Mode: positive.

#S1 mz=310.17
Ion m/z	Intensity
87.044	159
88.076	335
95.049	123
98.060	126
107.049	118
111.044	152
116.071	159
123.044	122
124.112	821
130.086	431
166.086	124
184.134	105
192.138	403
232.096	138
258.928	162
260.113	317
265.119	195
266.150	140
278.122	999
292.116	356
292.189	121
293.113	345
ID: Small ions: 130.086 C6H12NO2+, 124.112 C8H14N+, 116.071 C5H10NO2+, 107.049 C7H7O+, 98.060 C5H8NO+, 95.049 C6H7O+, 88.076 C4H10NO+, 87.044 C4H7O2+. Observed at 43 s.

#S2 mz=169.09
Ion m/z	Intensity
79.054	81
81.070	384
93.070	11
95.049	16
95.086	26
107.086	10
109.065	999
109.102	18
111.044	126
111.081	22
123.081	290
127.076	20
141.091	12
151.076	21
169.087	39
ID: Not annotated. Observed at 247 s.

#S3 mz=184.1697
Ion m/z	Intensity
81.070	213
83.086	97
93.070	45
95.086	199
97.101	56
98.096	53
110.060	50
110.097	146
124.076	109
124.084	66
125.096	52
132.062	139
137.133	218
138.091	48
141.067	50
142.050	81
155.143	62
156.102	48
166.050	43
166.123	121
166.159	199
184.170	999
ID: Small ions: 166.159 C11H20N+, 155.143 C10H19O+, 137.133 C10H17+, 125.096 C8H13O+, 110.097 C7H12N+, 98.096 C6H12N+, 97.101 C7H13+, 95.086 C7H11+, 83.086 C6H11+, 81.070 C6H9+. Observed at 274 s.

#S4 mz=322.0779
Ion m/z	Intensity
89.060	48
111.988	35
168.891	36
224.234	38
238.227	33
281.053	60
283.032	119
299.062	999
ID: Likely siloxane background ion. (p = 0.95). Observed at 680 s.

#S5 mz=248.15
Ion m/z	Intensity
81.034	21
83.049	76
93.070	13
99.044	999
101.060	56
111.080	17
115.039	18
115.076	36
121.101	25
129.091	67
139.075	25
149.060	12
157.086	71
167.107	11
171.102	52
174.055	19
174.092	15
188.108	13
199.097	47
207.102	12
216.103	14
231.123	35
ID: Small ions: 171.102 C9H15O3+, 157.086 C8H13O3+, 129.091 C7H13O2+, 101.060 C5H9O2+, 99.044 C5H7O2+, 83.049 C5H7O+. Observed at 428 s.

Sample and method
Source given for the study: environmental samples
Mass spectrometer: Q Exactive
This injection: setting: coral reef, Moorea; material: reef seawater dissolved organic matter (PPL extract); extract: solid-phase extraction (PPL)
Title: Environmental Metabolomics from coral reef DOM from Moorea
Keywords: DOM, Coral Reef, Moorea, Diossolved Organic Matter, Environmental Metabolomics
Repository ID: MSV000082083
